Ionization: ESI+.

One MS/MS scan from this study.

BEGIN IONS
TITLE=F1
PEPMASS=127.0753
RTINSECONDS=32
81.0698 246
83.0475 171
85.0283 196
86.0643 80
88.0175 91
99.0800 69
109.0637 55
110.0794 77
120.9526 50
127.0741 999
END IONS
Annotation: C7H11O2+; most likely C7H10O2 as [M+H]+. No structure assigned. A better scan would help confirm this.
Peak formulas, by exact mass: 81.0698 C6H9+; 85.0283 C4H5O2+; 99.0800 C6H11O+; 109.0637 C7H9O+; 127.0741 C7H11O2+ (precursor)
Ranked candidates for C7H10O2 [M+H]+: 2,5-dimethyl-2,3-dihydropyran-4-one, CC1=COC(C)CC1=O (0.06); 2-oxohept-3-enal, CCCC=CC(=O)C=O (0.05); 5-methyl-3-oxohex-4-enal, CC(C)=CC(=O)CC=O (0.05); 2-propylbut-2-enedial, CCCC(C=O)=CC=O (0.03); not listed (0.81)
